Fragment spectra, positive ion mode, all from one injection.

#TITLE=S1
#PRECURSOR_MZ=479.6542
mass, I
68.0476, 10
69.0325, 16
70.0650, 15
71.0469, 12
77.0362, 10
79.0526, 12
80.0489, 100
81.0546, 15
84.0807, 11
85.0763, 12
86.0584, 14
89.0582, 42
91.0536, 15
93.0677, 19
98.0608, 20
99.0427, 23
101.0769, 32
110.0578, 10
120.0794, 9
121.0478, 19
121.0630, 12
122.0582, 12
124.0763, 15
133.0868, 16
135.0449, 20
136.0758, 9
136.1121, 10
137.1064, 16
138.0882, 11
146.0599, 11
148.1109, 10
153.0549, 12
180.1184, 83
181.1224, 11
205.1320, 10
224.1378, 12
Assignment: By mass alone: 153.0549 C8H9O3+, 146.0599 C9H8NO+, 136.1121 C9H14N+, 136.0758 C8H10NO+, 124.0763 C7H10NO+, 85.0763 C4H9N2+, 84.0807 C5H10N+, 70.0650 C4H8N+. Commonly read as 70.0650 (proline immonium), though other structures fit. tR 2.0 min.

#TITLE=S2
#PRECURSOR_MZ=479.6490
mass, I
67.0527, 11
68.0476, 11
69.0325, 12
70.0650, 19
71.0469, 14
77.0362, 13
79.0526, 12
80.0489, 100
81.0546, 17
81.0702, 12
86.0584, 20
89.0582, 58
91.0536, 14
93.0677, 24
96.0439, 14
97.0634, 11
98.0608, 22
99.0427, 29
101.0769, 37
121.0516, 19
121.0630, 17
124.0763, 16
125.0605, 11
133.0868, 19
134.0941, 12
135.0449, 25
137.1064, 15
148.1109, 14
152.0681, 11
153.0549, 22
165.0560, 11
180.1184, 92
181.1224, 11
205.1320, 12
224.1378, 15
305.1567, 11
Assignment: By mass alone: 153.0549 C8H9O3+, 124.0763 C7H10NO+, 81.0702 C6H9+, 70.0650 C4H8N+. Commonly read as 70.0650 (proline immonium), though other structures fit. tR 2.0 min.

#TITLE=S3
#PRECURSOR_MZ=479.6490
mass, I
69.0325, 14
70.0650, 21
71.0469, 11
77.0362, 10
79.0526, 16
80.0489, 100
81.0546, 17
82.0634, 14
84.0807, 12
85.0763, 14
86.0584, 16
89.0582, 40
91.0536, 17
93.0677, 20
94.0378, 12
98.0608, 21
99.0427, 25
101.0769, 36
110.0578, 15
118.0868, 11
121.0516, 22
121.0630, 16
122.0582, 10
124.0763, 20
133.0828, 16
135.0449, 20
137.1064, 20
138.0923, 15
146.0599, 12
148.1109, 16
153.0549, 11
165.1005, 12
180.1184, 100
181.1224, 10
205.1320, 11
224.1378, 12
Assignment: By mass alone: 153.0549 C8H9O3+, 146.0599 C9H8NO+, 124.0763 C7H10NO+, 118.0868 C5H12NO2+, 85.0763 C4H9N2+, 84.0807 C5H10N+, 70.0650 C4H8N+. Commonly read as 70.0650 (proline immonium), though other structures fit. tR 2.0 min.

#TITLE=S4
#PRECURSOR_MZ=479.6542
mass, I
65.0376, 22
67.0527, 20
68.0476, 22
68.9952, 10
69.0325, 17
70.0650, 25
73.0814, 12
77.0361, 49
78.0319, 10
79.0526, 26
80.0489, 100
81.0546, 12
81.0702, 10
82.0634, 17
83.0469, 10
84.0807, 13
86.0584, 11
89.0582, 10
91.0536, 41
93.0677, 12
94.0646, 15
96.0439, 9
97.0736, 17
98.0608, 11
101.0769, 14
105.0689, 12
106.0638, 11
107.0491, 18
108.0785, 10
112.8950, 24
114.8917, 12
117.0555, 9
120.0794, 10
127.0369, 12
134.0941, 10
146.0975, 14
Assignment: By mass alone: 107.0491 C7H7O+, 84.0807 C5H10N+, 81.0702 C6H9+, 70.0650 C4H8N+. Commonly read as 70.0650 (proline immonium), though other structures fit. tR 2.1 min.

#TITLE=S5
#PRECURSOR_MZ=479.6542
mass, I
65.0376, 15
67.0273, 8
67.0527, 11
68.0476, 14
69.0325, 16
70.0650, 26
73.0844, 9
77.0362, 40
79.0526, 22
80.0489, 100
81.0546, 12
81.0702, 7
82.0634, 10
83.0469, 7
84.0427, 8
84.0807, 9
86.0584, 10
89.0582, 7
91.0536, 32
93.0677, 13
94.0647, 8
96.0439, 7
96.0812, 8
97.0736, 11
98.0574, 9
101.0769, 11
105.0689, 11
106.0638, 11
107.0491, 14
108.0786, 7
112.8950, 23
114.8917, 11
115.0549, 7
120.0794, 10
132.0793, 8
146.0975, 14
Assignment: By mass alone: 107.0491 C7H7O+, 96.0812 C6H10N+, 84.0807 C5H10N+, 81.0702 C6H9+, 70.0650 C4H8N+. Commonly read as 70.0650 (proline immonium), though other structures fit. tR 2.0 min.

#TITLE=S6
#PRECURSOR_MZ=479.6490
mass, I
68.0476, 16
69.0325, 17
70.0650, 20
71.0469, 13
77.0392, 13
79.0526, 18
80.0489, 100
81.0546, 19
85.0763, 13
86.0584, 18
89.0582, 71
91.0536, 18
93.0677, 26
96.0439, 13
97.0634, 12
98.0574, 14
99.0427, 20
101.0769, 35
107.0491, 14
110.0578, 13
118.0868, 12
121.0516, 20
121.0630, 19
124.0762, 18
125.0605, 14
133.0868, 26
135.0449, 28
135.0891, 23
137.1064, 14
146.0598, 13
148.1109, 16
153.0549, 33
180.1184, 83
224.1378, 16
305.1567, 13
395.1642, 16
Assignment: By mass alone: 153.0549 C8H9O3+, 146.0598 C9H8NO+, 124.0762 C7H10NO+, 118.0868 C5H12NO2+, 107.0491 C7H7O+, 85.0763 C4H9N2+, 70.0650 C4H8N+. Commonly read as 70.0650 (proline immonium), though other structures fit. tR 2.1 min.

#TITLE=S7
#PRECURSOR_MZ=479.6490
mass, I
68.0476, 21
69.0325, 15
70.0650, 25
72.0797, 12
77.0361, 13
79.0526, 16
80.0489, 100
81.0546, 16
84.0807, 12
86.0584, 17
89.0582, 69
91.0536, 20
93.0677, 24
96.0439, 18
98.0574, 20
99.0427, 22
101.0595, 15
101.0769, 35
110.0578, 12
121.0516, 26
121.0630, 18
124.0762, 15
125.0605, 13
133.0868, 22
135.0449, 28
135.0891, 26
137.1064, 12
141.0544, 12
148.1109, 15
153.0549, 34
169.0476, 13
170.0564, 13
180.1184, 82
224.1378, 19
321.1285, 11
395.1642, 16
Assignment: By mass alone: 170.0564 C6H8N3O3+, 153.0549 C8H9O3+, 141.0544 C7H9O3+, 124.0762 C7H10NO+, 101.0595 C5H9O2+, 84.0807 C5H10N+, 70.0650 C4H8N+. Commonly read as 70.0650 (proline immonium), though other structures fit. tR 2.1 min.

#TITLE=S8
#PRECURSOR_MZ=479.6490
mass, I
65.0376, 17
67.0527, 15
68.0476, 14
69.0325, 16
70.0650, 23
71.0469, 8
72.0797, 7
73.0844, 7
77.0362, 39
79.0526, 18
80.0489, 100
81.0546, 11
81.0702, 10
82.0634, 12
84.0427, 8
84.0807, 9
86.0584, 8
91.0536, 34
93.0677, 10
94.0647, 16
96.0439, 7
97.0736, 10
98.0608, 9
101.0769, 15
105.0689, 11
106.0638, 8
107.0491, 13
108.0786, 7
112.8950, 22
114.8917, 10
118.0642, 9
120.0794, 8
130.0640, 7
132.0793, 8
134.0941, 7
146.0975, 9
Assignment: By mass alone: 107.0491 C7H7O+, 84.0807 C5H10N+, 81.0702 C6H9+, 70.0650 C4H8N+. Commonly read as 70.0650 (proline immonium), though other structures fit. tR 2.0 min.

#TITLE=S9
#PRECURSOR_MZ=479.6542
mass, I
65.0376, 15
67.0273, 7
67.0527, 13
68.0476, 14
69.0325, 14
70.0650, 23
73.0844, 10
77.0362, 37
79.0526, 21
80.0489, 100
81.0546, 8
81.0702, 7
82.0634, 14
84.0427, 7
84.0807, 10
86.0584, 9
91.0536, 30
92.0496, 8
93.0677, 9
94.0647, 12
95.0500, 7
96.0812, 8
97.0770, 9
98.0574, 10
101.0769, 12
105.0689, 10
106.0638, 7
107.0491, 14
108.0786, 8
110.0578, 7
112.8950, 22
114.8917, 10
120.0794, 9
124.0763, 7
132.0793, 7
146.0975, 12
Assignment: By mass alone: 124.0763 C7H10NO+, 107.0491 C7H7O+, 96.0812 C6H10N+, 92.0496 C6H6N+, 84.0807 C5H10N+, 81.0702 C6H9+, 70.0650 C4H8N+. Commonly read as 70.0650 (proline immonium), though other structures fit. tR 2.0 min.

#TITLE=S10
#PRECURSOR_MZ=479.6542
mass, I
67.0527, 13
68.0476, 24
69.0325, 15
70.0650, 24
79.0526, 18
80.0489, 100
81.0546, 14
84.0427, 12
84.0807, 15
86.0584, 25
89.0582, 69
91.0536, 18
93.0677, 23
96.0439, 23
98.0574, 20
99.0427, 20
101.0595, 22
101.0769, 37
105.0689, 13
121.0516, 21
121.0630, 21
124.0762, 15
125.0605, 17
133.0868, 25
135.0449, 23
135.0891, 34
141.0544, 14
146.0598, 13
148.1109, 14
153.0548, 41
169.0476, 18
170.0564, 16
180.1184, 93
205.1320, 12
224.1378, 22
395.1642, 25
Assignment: By mass alone: 170.0564 C6H8N3O3+, 153.0548 C8H9O3+, 146.0598 C9H8NO+, 141.0544 C7H9O3+, 124.0762 C7H10NO+, 101.0595 C5H9O2+, 84.0807 C5H10N+, 70.0650 C4H8N+. Commonly read as 70.0650 (proline immonium), though other structures fit. tR 2.1 min.

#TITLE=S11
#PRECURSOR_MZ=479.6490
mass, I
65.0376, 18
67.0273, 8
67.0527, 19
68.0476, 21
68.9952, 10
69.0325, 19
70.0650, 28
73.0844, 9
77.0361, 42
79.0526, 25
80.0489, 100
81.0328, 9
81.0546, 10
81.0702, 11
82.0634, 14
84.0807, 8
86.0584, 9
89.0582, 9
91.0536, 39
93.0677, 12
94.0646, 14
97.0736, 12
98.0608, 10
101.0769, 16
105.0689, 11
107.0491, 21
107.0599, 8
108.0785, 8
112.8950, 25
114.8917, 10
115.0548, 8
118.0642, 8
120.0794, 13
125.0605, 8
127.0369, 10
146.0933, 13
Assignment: By mass alone: 107.0491 C7H7O+, 84.0807 C5H10N+, 81.0702 C6H9+, 70.0650 C4H8N+. Commonly read as 70.0650 (proline immonium), though other structures fit. tR 2.1 min.

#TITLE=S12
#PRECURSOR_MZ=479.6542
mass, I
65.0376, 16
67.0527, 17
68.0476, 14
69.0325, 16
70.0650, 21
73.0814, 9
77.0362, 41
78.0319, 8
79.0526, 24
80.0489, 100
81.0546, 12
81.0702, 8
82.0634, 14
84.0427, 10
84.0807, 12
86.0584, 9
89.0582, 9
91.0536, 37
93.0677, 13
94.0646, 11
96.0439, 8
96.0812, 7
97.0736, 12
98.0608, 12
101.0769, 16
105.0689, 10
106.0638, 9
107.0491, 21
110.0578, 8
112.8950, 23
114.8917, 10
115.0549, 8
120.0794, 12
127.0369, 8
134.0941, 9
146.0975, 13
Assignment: By mass alone: 107.0491 C7H7O+, 96.0812 C6H10N+, 84.0807 C5H10N+, 81.0702 C6H9+, 70.0650 C4H8N+. Commonly read as 70.0650 (proline immonium), though other structures fit. tR 2.0 min.

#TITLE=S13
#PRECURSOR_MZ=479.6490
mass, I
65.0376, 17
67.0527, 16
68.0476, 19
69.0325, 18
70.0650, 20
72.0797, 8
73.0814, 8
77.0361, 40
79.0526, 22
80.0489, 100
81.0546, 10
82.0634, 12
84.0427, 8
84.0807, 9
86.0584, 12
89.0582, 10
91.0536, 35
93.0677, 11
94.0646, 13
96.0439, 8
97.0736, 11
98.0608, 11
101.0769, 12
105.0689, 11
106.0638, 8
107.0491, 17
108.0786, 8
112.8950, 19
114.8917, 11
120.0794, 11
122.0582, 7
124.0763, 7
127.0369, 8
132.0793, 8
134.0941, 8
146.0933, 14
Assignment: By mass alone: 124.0763 C7H10NO+, 107.0491 C7H7O+, 84.0807 C5H10N+, 70.0650 C4H8N+. Commonly read as 70.0650 (proline immonium), though other structures fit. tR 2.0 min.

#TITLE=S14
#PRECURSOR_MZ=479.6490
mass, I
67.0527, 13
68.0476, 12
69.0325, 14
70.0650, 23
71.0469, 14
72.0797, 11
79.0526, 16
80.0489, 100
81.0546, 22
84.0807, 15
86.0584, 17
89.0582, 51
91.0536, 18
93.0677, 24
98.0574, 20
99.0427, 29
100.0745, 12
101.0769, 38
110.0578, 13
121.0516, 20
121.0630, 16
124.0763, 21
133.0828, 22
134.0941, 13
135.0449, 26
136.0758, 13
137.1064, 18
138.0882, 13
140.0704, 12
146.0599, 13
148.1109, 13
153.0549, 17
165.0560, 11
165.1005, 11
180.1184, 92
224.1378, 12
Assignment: By mass alone: 153.0549 C8H9O3+, 146.0599 C9H8NO+, 140.0704 C7H10NO2+, 136.0758 C8H10NO+, 124.0763 C7H10NO+, 84.0807 C5H10N+, 70.0650 C4H8N+. Commonly read as 70.0650 (proline immonium), though other structures fit. tR 2.0 min.

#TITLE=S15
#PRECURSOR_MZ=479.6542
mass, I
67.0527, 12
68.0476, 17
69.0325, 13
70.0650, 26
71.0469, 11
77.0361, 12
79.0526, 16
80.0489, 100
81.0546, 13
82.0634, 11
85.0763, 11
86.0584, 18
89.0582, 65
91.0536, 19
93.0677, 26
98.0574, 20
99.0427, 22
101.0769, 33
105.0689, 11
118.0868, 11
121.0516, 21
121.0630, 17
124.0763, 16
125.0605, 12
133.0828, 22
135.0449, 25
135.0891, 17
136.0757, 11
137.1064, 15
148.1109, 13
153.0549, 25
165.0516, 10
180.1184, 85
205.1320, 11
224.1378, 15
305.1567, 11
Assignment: By mass alone: 153.0549 C8H9O3+, 136.0757 C8H10NO+, 124.0763 C7H10NO+, 118.0868 C5H12NO2+, 85.0763 C4H9N2+, 70.0650 C4H8N+. Commonly read as 70.0650 (proline immonium), though other structures fit. tR 2.0 min.

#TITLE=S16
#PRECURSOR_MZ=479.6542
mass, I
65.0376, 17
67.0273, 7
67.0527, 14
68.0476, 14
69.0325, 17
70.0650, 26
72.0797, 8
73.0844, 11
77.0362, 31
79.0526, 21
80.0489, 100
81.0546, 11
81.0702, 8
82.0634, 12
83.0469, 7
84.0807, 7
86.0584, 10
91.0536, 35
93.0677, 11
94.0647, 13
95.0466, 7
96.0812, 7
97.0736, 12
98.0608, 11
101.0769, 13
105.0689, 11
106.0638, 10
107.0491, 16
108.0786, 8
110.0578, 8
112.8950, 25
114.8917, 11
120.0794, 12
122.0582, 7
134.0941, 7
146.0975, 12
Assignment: By mass alone: 107.0491 C7H7O+, 96.0812 C6H10N+, 84.0807 C5H10N+, 81.0702 C6H9+, 70.0650 C4H8N+. Commonly read as 70.0650 (proline immonium), though other structures fit. tR 2.0 min.

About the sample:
Organism listed for the study: Water
Study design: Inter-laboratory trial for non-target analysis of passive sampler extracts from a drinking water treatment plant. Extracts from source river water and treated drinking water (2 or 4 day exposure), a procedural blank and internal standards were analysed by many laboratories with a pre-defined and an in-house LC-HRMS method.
Method: in-house method, reversed-phase LC-HRMS
Material: drinking water passive sampler extract
Keywords: Network
